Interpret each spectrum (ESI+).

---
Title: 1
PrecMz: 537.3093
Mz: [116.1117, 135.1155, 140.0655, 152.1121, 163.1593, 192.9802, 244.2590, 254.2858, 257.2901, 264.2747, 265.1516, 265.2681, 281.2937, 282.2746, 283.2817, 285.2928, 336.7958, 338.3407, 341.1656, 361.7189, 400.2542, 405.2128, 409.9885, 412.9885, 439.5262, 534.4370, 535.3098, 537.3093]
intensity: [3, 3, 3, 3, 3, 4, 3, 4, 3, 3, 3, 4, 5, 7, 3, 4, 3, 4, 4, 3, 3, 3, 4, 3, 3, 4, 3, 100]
Tentative composition C31H47NaO4P+. Another ion of the same compound would help confirm this. tR 572 s.

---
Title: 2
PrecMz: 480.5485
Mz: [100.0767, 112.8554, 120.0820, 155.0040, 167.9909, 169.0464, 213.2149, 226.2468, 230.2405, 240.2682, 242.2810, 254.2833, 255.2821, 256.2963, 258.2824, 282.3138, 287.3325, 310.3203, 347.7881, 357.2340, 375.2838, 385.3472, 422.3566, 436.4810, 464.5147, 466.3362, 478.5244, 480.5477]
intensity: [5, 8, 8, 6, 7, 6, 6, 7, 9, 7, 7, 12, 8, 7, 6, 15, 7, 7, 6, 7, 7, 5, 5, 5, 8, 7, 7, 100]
Tentative composition C33H70N+. A better scan would help confirm this. tR 583 s.

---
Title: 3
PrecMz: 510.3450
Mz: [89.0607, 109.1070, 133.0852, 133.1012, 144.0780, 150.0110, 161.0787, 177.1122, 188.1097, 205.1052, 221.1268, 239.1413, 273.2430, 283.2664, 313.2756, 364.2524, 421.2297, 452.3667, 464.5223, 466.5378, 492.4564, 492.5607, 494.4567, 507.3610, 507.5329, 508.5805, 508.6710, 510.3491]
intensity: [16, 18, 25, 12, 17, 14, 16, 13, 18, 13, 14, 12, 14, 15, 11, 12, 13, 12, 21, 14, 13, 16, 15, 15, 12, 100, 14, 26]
Low-mass fragments fit 133.1012 C10H13+, 89.0607 C4H9O2+. No confident formula. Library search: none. tR 585 s.

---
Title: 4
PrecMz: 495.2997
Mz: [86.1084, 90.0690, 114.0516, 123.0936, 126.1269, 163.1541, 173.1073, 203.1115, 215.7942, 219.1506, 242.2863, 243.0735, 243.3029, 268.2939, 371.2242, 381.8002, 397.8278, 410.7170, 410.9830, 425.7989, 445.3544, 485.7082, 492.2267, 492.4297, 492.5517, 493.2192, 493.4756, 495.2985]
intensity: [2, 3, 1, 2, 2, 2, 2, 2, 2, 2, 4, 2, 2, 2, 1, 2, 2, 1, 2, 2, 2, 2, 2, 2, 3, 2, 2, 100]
The ion is C29H45NaO3P+. Another ion of the same compound would help confirm this. tR 586 s.

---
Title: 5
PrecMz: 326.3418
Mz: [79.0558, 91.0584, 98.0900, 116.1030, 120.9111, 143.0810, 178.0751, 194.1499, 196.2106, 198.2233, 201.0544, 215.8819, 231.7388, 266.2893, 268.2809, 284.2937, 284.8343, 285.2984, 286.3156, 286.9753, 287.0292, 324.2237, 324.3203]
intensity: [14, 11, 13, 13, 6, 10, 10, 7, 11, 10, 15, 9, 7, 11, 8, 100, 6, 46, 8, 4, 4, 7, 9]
Tentative composition C21H44NO+. tR 600 s.

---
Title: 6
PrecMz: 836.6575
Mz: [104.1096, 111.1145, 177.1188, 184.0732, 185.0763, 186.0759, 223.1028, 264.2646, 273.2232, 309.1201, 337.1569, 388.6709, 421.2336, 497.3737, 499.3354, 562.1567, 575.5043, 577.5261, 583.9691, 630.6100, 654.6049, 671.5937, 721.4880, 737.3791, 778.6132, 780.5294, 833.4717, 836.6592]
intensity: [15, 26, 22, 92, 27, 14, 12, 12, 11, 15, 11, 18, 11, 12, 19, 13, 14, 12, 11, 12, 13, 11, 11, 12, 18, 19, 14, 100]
Tentative composition C49H91NO7P+. A better scan would help confirm this. tR 600 s.

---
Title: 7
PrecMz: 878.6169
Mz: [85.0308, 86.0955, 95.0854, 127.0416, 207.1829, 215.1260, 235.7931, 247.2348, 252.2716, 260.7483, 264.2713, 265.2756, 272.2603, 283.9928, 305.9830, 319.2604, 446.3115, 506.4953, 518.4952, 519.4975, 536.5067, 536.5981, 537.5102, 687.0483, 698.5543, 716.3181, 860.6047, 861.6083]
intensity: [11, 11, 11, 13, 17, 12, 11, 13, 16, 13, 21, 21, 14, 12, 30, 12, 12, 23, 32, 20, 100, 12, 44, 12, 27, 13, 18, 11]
Precursor loses H2O to 860.6047, C6H12O6 to 698.5543. Low-mass fragments fit 95.0854 C7H11+, 86.0955 C5H12N+. No confident formula. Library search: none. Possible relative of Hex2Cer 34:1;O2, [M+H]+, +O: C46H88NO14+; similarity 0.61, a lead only. tR 607 s.

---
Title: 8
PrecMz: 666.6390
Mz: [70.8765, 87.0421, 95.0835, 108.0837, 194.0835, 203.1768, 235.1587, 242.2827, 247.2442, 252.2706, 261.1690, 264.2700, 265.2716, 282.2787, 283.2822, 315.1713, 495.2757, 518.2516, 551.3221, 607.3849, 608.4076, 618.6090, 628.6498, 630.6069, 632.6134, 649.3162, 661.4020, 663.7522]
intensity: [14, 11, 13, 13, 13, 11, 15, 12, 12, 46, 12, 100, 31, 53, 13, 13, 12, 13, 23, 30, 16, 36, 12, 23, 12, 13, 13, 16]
Probably Cer 42:1;O3, C42H83NO4, as [M+H]+. Some main peaks are unassigned, so the spectrum may be mixed. tR 613 s.

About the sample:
Study organism: Homo sapiens
Mass spectrometer: maXis
Preparation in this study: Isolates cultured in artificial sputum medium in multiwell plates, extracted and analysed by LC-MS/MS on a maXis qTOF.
Medium: artificial sputum medium
Material: culture
Study: CF Strains ASM Media
Tags: Cystic Fibrosis, isolates, pathogen
Repository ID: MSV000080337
